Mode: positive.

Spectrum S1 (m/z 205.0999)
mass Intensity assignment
91.052 112 C2H7N2O2+
115.055 312 C9H7+ (loss of C2H6N2O2)
116.058 135
117.065 195 C4H9N2O2+ (loss of C7H4)
118.067 1000 C8H8N+ (*c1c[nH]c2ccccc12)
132.081 317 C9H10N+ (*Cc1c[nH]c2ccccc12)
142.065 424 C10H8N+ (loss of CH5NO2)
143.071 655
144.080 829 C10H10N+ (loss of CH3NO2)
146.061 928 C9H8NO+ (loss of C2H5NO)
147.063 342
159.092 418 C10H11N2+ tryptophan immonium
170.059 247 C11H8NO+ (loss of H2O + NH3)
188.071 304 C11H10NO2+ (loss of NH3)
-> Likely Tryptophan, NC(Cc1c[nH]c2ccccc12)C(=O)O (C11H12N2O2, [M+H]+). Likely class: Indoles and derivatives. Eluted at 1.7 min.
Chance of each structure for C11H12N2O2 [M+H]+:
Tryptophan, NC(Cc1c[nH]c2ccccc12)C(=O)O (0.70)
other (0.30)

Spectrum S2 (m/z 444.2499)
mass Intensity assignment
70.063 93
130.046 94
147.074 171
169.132 91
173.127 202 C8H17N2O2+
174.133 67
185.165 159 C10H21N2O+
188.070 92 C11H10NO2+
213.087 352 C9H13N2O4+
227.112 68
230.112 985 C9H16N3O4+
231.115 72
244.130 1000 C10H18N3O4+
245.128 116
-> Ion formula probably C19H34N5O7+. This scan alone may not settle the call. Eluted at 1.8 min.

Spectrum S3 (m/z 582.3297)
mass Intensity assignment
104.048 128 C7H6N+
129.104 785 C6H13N2O+
180.105 132
212.103 160 C9H14N3O3+
215.139 1000 C10H19N2O3+
225.116 222
240.134 201 C11H18N3O3+
339.234 125
350.180 139
351.161 174 C11H23N6O7+
368.191 201
382.192 128 C13H28N5O8+
484.259 274 C25H34N5O5+ (loss of CH10N2O3)
582.324 260 C26H44N7O8+ precursor
-> C26H44N7O8+; most likely C26H43N7O8 as [M+H]+. No structure assigned. This scan alone may not settle the call. Eluted at 1.9 min.

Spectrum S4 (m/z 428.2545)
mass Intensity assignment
70.069 41
86.100 31
130.052 41
147.075 408 C5H11N2O3+
148.081 52
157.132 112
197.131 45 C15H17+
227.102 140 C10H15N2O4+
228.106 37
235.113 36
244.129 1000 C10H18N3O4+
245.133 114
357.212 31
-> C19H34N5O6+; most likely C19H33N5O6 as [M+H]+. No structure assigned. Likely class: Polypeptides. This scan alone may not settle the call. Eluted at 1.9 min.
Chance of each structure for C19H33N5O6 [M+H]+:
CCC(C)C(NC(=O)C(C)N)C(=O)N1CCCC1C(=O)NC(CCC(N)=O)C(=O)O (in silico) (0.11)
CC(C)CC(NC(=O)C(C)N)C(=O)N1CCCC1C(=O)NC(CCC(N)=O)C(=O)O (in silico) (0.07)
other (0.82)

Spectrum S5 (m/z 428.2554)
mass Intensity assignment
70.066 156 C4H8N+
86.095 114 C5H12N+
98.102 102
116.092 95
147.074 334
169.132 123
187.108 133 C8H15N2O3+
217.121 299
227.104 159
244.132 1000 C10H18N3O4+
245.127 142 C9H17N4O4+
268.136 116 C17H18NO2+
286.167 92
314.174 128
-> C19H34N5O6+; most likely C19H33N5O6 as [M+H]+. No structure assigned. This scan alone may not settle the call. Eluted at 1.9 min.
Chance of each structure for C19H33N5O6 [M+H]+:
CCC(C)C(NC(=O)C(C)N)C(=O)N1CCCC1C(=O)NC(CCC(N)=O)C(=O)O (in silico) (0.09)
CC(C)CC(NC(=O)C(C)N)C(=O)N1CCCC1C(=O)NC(CCC(N)=O)C(=O)O (in silico) (0.06)
other (0.85)

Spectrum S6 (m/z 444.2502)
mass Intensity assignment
86.097 251 C5H12N+
130.048 140
147.076 599 C5H11N2O3+
157.094 111
169.135 646 C9H17N2O+
173.129 156 C8H17N2O2+
194.089 132
197.128 248 C10H17N2O2+
201.119 121
215.140 140 C10H19N2O3+
227.105 343
230.114 237 C9H16N3O4+
244.129 1000 C10H18N3O4+
263.098 193 C8H15N4O6+
-> C19H34N5O7+; most likely C19H33N5O7 as [M+H]+. No structure assigned. This scan alone may not settle the call. Eluted at 1.9 min.
Chance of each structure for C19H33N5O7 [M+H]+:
CC(C)C(NC(=O)C(N)C(C)O)C(=O)N1CCCC1C(=O)NC(CCC(N)=O)C(=O)O (in silico) (0.06)
CCC(C)C(NC(=O)C(N)CO)C(=O)N1CCCC1C(=O)NC(CCC(N)=O)C(=O)O (in silico) (0.04)
other (0.90)

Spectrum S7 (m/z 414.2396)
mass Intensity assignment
70.061 99
84.079 96 C5H10N+
116.074 97
143.130 68 C6H15N4+
147.075 165
171.151 109 C9H19N2O+
188.078 88 C5H10N5O3+
197.126 63 C5H17N4O4+
198.130 74 C14H16N+
203.104 84 C8H15N2O4+
213.124 1000 C10H17N2O3+
214.127 239
228.113 63
244.130 517 C10H18N3O4+
-> Ion formula probably C18H32N5O6+. This scan alone may not settle the call. Eluted at 2.0 min.

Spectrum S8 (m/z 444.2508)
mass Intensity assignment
111.995 52
128.100 77
130.052 133
147.077 305 C5H11N2O3+
173.129 242 C8H17N2O2+
197.123 61 C5H17N4O4+
198.119 87
227.109 111
230.114 50 C9H16N3O4+
237.081 77 C6H13N4O6+
244.128 1000 C10H18N3O4+
245.135 128
261.119 65 C9H17N4O5+
373.147 61
-> C19H34N5O7+; most likely C19H33N5O7 as [M+H]+. No structure assigned. This scan alone may not settle the call. Eluted at 2.0 min.
Chance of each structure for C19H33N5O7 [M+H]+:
CC(C)C(NC(=O)C(N)C(C)O)C(=O)N1CCCC1C(=O)NC(CCC(N)=O)C(=O)O (in silico) (0.06)
CCC(C)C(NC(=O)C(N)CO)C(=O)N1CCCC1C(=O)NC(CCC(N)=O)C(=O)O (in silico) (0.04)
other (0.90)

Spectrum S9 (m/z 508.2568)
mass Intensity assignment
86.096 146 C5H12N+
110.073 1000
195.074 129
209.102 148
215.141 114
223.154 182
227.114 957
228.111 381
254.157 146
391.207 893 C18H27N6O4+
392.216 204
419.204 347 C19H27N6O5+ (loss of C3H7NO2)
437.220 167
508.257 543 C22H34N7O7+ precursor
-> C22H34N7O7+; most likely C22H33N7O7 as [M+H]+. No structure assigned. This scan alone may not settle the call. Eluted at 2.1 min.
Chance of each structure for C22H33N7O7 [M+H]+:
CC(C)CC(NC(=O)CNC(=O)C1CCC(=O)N1)C(=O)NC(Cc1cnc[nH]1)C(=O)NC(C)C(=O)O (in silico) (0.09)
CCC(C)C(NC(=O)CNC(=O)C1CCC(=O)N1)C(=O)NC(Cc1cnc[nH]1)C(=O)NC(C)C(=O)O (in silico) (0.05)
other (0.86)

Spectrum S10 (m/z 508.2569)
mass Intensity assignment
86.098 114 C5H12N+
110.072 1000 C5H8N3+
156.075 73
181.114 67
209.104 155
223.157 86
227.116 909
228.117 56
391.210 525 C18H27N6O4+
392.214 114
419.207 170
437.212 111 C19H29N6O6+ (loss of C3H5NO)
490.237 82 C22H32N7O6+ (loss of H2O)
508.253 401 C22H34N7O7+ precursor
-> Ion formula probably C22H34N7O7+. This scan alone may not settle the call. Eluted at 2.1 min.
Chance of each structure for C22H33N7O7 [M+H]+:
CC(C)CC(NC(=O)CNC(=O)C1CCC(=O)N1)C(=O)NC(Cc1cnc[nH]1)C(=O)NC(C)C(=O)O (in silico) (0.08)
CCC(C)C(NC(=O)CNC(=O)C1CCC(=O)N1)C(=O)NC(Cc1cnc[nH]1)C(=O)NC(C)C(=O)O (in silico) (0.05)
other (0.87)

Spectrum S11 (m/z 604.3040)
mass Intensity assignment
116.071 126 C5H10NO2+
136.076 352 C8H10NO+
169.136 300
197.130 518 C10H17N2O2+
227.103 821 C10H15N2O4+
233.131 623
245.114 135 C10H17N2O5+
261.126 1000
262.130 150
326.173 836
360.194 501
441.234 265
461.238 196 C23H33N4O6+
489.233 613 C24H33N4O7+
-> [M+H]+ of C29H41N5O9; probably beta-casochemotide-1, CC(C)C(NC(=O)C1CCCN1C(=O)C(N)Cc1ccc(O)cc1)C(=O)NC(CCC(=O)O)C(=O)N1CCCC1C(=O)O or a near isomer. Likely class: Polypeptides. Eluted at 2.3 min.
Chance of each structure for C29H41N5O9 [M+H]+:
beta-casochemotide-1, CC(C)C(NC(=O)C1CCCN1C(=O)C(N)Cc1ccc(O)cc1)C(=O)NC(CCC(=O)O)C(=O)N1CCCC1C(=O)O (0.74)
other (0.26)

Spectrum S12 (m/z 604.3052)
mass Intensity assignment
116.074 156
136.077 471 C8H10NO+
169.135 758 C9H17N2O+
197.129 583 C10H17N2O2+
227.104 905
233.129 658 C13H17N2O2+
261.125 1000
326.173 965
327.175 185
360.192 366
441.236 222
461.238 170
489.234 563 C24H33N4O7+
604.298 170 C29H42N5O9+ precursor
-> C29H42N5O9+; most likely C29H41N5O9 as [M+H]+. No structure assigned. This scan alone may not settle the call. Eluted at 2.3 min.
Chance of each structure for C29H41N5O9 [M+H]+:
beta-casochemotide-1, CC(C)C(NC(=O)C1CCCN1C(=O)C(N)Cc1ccc(O)cc1)C(=O)NC(CCC(=O)O)C(=O)N1CCCC1C(=O)O (0.33)
other (0.67)

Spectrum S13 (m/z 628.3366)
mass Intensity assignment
127.088 70 C6H11N2O+
155.083 479 C7H11N2O2+
169.099 69 C13H13+
186.124 259 C8H16N3O2+
243.131 193 C6H19N4O6+
256.133 70
261.146 65
284.124 549
302.128 138
318.161 93
369.213 67
397.202 75
415.219 1000
416.225 222
-> C27H46N7O10+; most likely C27H45N7O10 as [M+H]+. No structure assigned. This scan alone may not settle the call. Eluted at 2.4 min.

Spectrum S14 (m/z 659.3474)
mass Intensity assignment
217.135 199 C13H17N2O+
245.117 1000
246.122 104
268.166 81
392.183 50
489.240 96
-> [M+H]+ of C32H46N6O9; probably CC(NC(=O)C(N)C(C)C)C(=O)N1CCCC1C(=O)NC(Cc1ccccc1)C(=O)N1CCCC1C(=O)NC(CCC(=O)O)C(=O)O or a near isomer. Likely class: Carboxylic acids and derivatives. Eluted at 2.5 min.
Chance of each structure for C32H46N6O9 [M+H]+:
CC(NC(=O)C(N)C(C)C)C(=O)N1CCCC1C(=O)NC(Cc1ccccc1)C(=O)N1CCCC1C(=O)NC(CCC(=O)O)C(=O)O (0.79)
other (0.21)

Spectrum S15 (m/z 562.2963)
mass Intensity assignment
70.067 40 C4H8N+
104.054 57 C4H10NS+
130.088 42 C6H12NO2+
141.068 39
157.100 46 C12H13+
175.110 120
185.093 291 C8H13N2O3+
203.104 212
205.099 38
229.156 1000 C11H21N2O3+
230.160 205
233.159 39
316.132 52 C13H22N3O4S+
360.197 140
-> C24H44N5O8S+; most likely C24H43N5O8S as [M+H]+. No structure assigned. Eluted at 2.5 min.

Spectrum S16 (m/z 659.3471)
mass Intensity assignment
70.066 38
169.098 31
217.135 162 C13H17N2O+
245.117 1000
246.120 109
268.166 102
392.185 39
489.237 84
-> [M+H]+ of C32H46N6O9; probably CC(NC(=O)C(N)C(C)C)C(=O)N1CCCC1C(=O)NC(Cc1ccccc1)C(=O)N1CCCC1C(=O)NC(CCC(=O)O)C(=O)O or a near isomer. Likely class: Carboxylic acids and derivatives. Eluted at 2.5 min.
Chance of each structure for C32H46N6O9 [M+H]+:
CC(NC(=O)C(N)C(C)C)C(=O)N1CCCC1C(=O)NC(Cc1ccccc1)C(=O)N1CCCC1C(=O)NC(CCC(=O)O)C(=O)O (0.80)
other (0.20)

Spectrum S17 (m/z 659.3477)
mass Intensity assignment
217.134 208 C13H17N2O+
218.137 36
245.115 1000
246.116 143
268.168 67
316.165 58 C17H22N3O3+
387.236 50
392.177 35
415.231 36
489.230 60
490.241 30
-> [M+H]+ of C32H46N6O9; probably CC(NC(=O)C(N)C(C)C)C(=O)N1CCCC1C(=O)NC(Cc1ccccc1)C(=O)N1CCCC1C(=O)NC(CCC(=O)O)C(=O)O or a near isomer. Likely class: Carboxylic acids and derivatives. Eluted at 2.6 min.
Chance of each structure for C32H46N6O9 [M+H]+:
CC(NC(=O)C(N)C(C)C)C(=O)N1CCCC1C(=O)NC(Cc1ccccc1)C(=O)N1CCCC1C(=O)NC(CCC(=O)O)C(=O)O (0.79)
other (0.21)

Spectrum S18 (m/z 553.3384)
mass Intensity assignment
86.099 30
155.114 33
195.116 60 C15H15+
200.141 197
228.134 78 C10H18N3O3+
229.156 701 C11H21N2O3+
230.151 50
326.209 1000
327.210 164
-> Tentatively CCC(C)C(NC(=O)C(N)CC(N)=O)C(=O)N1CCCC1C(=O)N1CCCC1C(=O)NC(CC(C)C)C(=O)O or a related isomer (C26H44N6O7, [M+H]+). Likely class: Polypeptides. This scan alone may not settle the call. Eluted at 2.6 min.
Chance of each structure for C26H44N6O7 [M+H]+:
CCC(C)C(NC(=O)C(N)CC(N)=O)C(=O)N1CCCC1C(=O)N1CCCC1C(=O)NC(CC(C)C)C(=O)O (0.28)
CCC(C)C(NC(=O)C1CCCN1C(=O)C1CCCN1C(=O)C(NC(=O)C(N)CC(N)=O)C(C)CC)C(=O)O (in silico) (0.08)
other (0.64)

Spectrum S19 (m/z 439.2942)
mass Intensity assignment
70.065 80 C4H8N+
86.095 88 C5H12N+
98.064 82
116.070 89 C5H10NO2+
183.150 875 C10H19N2O+
184.153 65
211.145 1000 C11H19N2O2+
212.147 115
229.155 470 C11H21N2O3+
230.163 55
324.228 57 C17H30N3O3+
326.207 263 C16H28N3O4+
327.211 57
328.220 45 C16H30N3O4+
-> C22H39N4O5+; most likely C22H38N4O5 as [M+H]+. No structure assigned. This scan alone may not settle the call. Eluted at 2.6 min.

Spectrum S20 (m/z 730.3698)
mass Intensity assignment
70.066 54 C4H8N+
147.113 128 C6H15N2O2+
217.135 258
218.141 56
226.157 121
244.168 1000
245.159 90
257.095 53
340.134 203
341.133 48
459.207 49
488.287 118
489.292 60
730.365 415 C35H52N7O8S+ precursor
-> C35H52N7O8S+; most likely C35H51N7O8S as [M+H]+. No structure assigned. This scan alone may not settle the call. Eluted at 2.7 min.
Chance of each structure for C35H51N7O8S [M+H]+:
CSCCC(NC(=O)C1CCC(=O)N1)C(=O)N1CCCC1C(=O)NC(Cc1ccccc1)C(=O)N1CCCC1C(=O)NC(CCCCN)C(=O)O (in silico) (0.18)
other (0.82)

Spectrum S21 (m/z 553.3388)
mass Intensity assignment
120.080 52 C8H10N+
155.120 59
183.118 61
195.114 69 C10H15N2O2+
200.141 269
201.133 35
217.135 41 C13H17N2O+
228.142 54
229.158 734 C16H21O+
230.155 119 C15H20NO+
251.152 35
326.210 1000
327.214 218
328.217 41
-> Tentatively CCC(C)C(NC(=O)C(N)CC(N)=O)C(=O)N1CCCC1C(=O)N1CCCC1C(=O)NC(CC(C)C)C(=O)O or a related isomer (C26H44N6O7, [M+H]+). Likely class: Polypeptides. This scan alone may not settle the call. Eluted at 2.7 min.
Chance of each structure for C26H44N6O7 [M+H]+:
CCC(C)C(NC(=O)C(N)CC(N)=O)C(=O)N1CCCC1C(=O)N1CCCC1C(=O)NC(CC(C)C)C(=O)O (0.28)
CCC(C)C(NC(=O)C1CCCN1C(=O)C1CCCN1C(=O)C(NC(=O)C(N)CC(N)=O)C(C)CC)C(=O)O (in silico) (0.08)
other (0.64)

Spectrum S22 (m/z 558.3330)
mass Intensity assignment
167.119 32
171.147 59
195.113 37
199.143 51 C10H19N2O2+
263.141 1000
264.143 134
360.194 731 C19H26N3O4+
361.195 207
362.193 36
-> [M+H]+ of C29H43N5O6; probably CC(C)C(N)C(=O)NC(C(=O)N1CCCC1C(=O)N1CCCC1C(=O)NC(Cc1ccccc1)C(=O)O)C(C)C or a near isomer. Likely class: Polypeptides. Eluted at 2.7 min.
Chance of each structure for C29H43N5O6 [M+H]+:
CC(C)C(N)C(=O)NC(C(=O)N1CCCC1C(=O)N1CCCC1C(=O)NC(Cc1ccccc1)C(=O)O)C(C)C (0.78)
other (0.22)

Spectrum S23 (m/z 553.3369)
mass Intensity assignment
141.102 82 C7H13N2O+
183.142 74
200.142 262
211.139 77 C6H19N4O4+
228.138 95 C15H18NO+
229.156 871 C11H21N2O3+
230.150 68 C10H20N3O3+
251.150 62
263.142 159
325.181 59 C10H25N6O6+
326.209 1000
327.211 212
328.215 66
360.190 53
-> Tentatively CCC(C)C(NC(=O)C(N)CC(N)=O)C(=O)N1CCCC1C(=O)N1CCCC1C(=O)NC(CC(C)C)C(=O)O or a related isomer (C26H44N6O7, [M+H]+). Likely class: Polypeptides. Eluted at 2.8 min.
Chance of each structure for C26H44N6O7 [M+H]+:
CCC(C)C(NC(=O)C(N)CC(N)=O)C(=O)N1CCCC1C(=O)N1CCCC1C(=O)NC(CC(C)C)C(=O)O (0.36)
CCC(C)C(NC(=O)C1CCCN1C(=O)C1CCCN1C(=O)C(NC(=O)C(N)CC(N)=O)C(C)CC)C(=O)O (in silico) (0.05)
CC(C)CC(NC(=O)C1CCCN1C(=O)C1CCCN1C(=O)C(NC(=O)C(N)CCC(N)=O)C(C)C)C(=O)O (in silico) (0.03)
other (0.56)

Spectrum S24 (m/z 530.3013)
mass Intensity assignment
70.067 53 C4H8N+
120.082 56 C8H10N+
127.091 140
155.082 234 C7H11N2O2+
183.152 45
198.131 72
217.135 127 C13H17N2O+
226.126 59 C8H20NO6+
229.157 1000
230.151 128
284.137 69
302.153 41 C16H20N3O3+
339.212 43
376.221 42
-> Ion formula probably C27H40N5O6+. This scan alone may not settle the call. Eluted at 2.8 min.
Chance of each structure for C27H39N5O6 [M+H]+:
CCC(C)C(NC(=O)C1CCCN1C(=O)CNC(=O)C1CCCN1C(=O)C(N)Cc1ccccc1)C(=O)O (0.23)
CC(C)CC(NC(=O)C1CCCN1C(=O)CNC(=O)C1CCCN1C(=O)C(N)Cc1ccccc1)C(=O)O (in silico) (0.05)
other (0.72)

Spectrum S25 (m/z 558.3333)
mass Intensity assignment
171.148 48 C9H19N2O+
195.113 48 C10H15N2O2+
199.146 73 C10H19N2O2+
229.157 31
263.142 1000
264.145 122
360.195 753 C19H26N3O4+
361.197 135
-> [M+H]+ of C29H43N5O6; probably CC(C)C(N)C(=O)NC(C(=O)N1CCCC1C(=O)N1CCCC1C(=O)NC(Cc1ccccc1)C(=O)O)C(C)C or a near isomer. Likely class: Polypeptides. Eluted at 2.8 min.
Chance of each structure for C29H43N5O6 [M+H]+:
CC(C)C(N)C(=O)NC(C(=O)N1CCCC1C(=O)N1CCCC1C(=O)NC(Cc1ccccc1)C(=O)O)C(C)C (0.78)
other (0.22)

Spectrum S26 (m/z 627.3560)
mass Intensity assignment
120.083 42 C8H10N+
127.089 59
155.083 88 C7H11N2O2+
217.134 232 C13H17N2O+
229.156 723
230.162 78
245.130 173
252.131 57 C7H18N5O5+
286.176 291 C13H24N3O4+
326.212 46 C21H28NO2+
383.229 1000
384.230 171
530.302 61 C27H40N5O6+ (loss of C5H7NO)
627.358 59
-> [M+H]+ of C32H46N6O7; probably Isoleucine, L-prolyl-phenylalanyl-prolylglycyl-prolyl-, CCC(C)C(NC(=O)C1CCCN1C(=O)CNC(=O)C1CCCN1C(=O)C(Cc1ccccc1)NC(=O)C1CCCN1)C(=O)O or a near isomer. Likely class: Polypeptides. Eluted at 2.8 min.
Chance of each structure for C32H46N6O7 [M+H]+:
Isoleucine, L-prolyl-phenylalanyl-prolylglycyl-prolyl-, CCC(C)C(NC(=O)C1CCCN1C(=O)CNC(=O)C1CCCN1C(=O)C(Cc1ccccc1)NC(=O)C1CCCN1)C(=O)O (0.70)
CC(C)CC(NC(=O)C1CCCN1C(=O)CNC(=O)C1CCCN1C(=O)C(Cc1ccccc1)NC(=O)C1CCCN1)C(=O)O (in silico) (0.03)
other (0.27)

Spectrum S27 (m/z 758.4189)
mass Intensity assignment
199.109 97 C9H15N2O3+
217.135 184 C13H17N2O+
227.104 220
229.120 71
245.130 117
247.131 42
268.167 102
344.184 1000
345.188 133
387.240 39
415.235 36
491.251 42
588.302 175
-> C37H56N7O10+; most likely C37H55N7O10 as [M+H]+. No structure assigned. Likely class: Carboxylic acids and derivatives. Eluted at 2.8 min.
Chance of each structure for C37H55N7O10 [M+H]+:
CC(NC(=O)C(N)C(C)C)C(=O)N1CCCC1C(=O)NC(Cc1ccccc1)C(=O)N1CCCC1C(=O)NC(CCC(=O)O)C(=O)NC(C(=O)O)C(C)C (in silico) (0.22)
other (0.78)

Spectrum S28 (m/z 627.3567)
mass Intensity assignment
120.081 81 C8H10N+
155.081 214 C7H11N2O2+
183.157 67
217.134 194 C13H17N2O+
229.156 871 C11H21N2O3+
230.157 139
245.129 246 C14H17N2O2+
252.130 69 C7H18N5O5+
286.178 409
337.227 101
383.230 1000
384.234 161
399.206 79 C21H27N4O4+
530.293 81 C27H40N5O6+ (loss of C5H7NO)
-> Tentatively Isoleucine, L-prolyl-phenylalanyl-prolylglycyl-prolyl-, CCC(C)C(NC(=O)C1CCCN1C(=O)CNC(=O)C1CCCN1C(=O)C(Cc1ccccc1)NC(=O)C1CCCN1)C(=O)O or a related isomer (C32H46N6O7, [M+H]+). Likely class: Polypeptides. Eluted at 2.9 min.
Chance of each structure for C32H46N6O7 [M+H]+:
Isoleucine, L-prolyl-phenylalanyl-prolylglycyl-prolyl-, CCC(C)C(NC(=O)C1CCCN1C(=O)CNC(=O)C1CCCN1C(=O)C(Cc1ccccc1)NC(=O)C1CCCN1)C(=O)O (0.69)
CC(C)CC(NC(=O)C1CCCN1C(=O)CNC(=O)C1CCCN1C(=O)C(Cc1ccccc1)NC(=O)C1CCCN1)C(=O)O (in silico) (0.03)
other (0.28)

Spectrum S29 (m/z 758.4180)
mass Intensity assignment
171.114 45 C8H15N2O2+
199.108 146 C9H15N2O3+
217.135 156 C13H17N2O+
227.104 238
229.127 64
245.131 128
268.166 105 C13H22N3O3+
326.175 38
344.183 1000
345.183 114
387.239 57
491.250 49
588.304 169
589.305 67
-> C37H56N7O10+; most likely C37H55N7O10 as [M+H]+. No structure assigned. Likely class: Carboxylic acids and derivatives. Eluted at 2.9 min.
Chance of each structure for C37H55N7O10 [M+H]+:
CC(NC(=O)C(N)C(C)C)C(=O)N1CCCC1C(=O)NC(Cc1ccccc1)C(=O)N1CCCC1C(=O)NC(CCC(=O)O)C(=O)NC(C(=O)O)C(C)C (in silico) (0.22)
other (0.78)

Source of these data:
Organism or sample type: Pseudomonas aeruginosa
Instrument: microTOF LC
Preparation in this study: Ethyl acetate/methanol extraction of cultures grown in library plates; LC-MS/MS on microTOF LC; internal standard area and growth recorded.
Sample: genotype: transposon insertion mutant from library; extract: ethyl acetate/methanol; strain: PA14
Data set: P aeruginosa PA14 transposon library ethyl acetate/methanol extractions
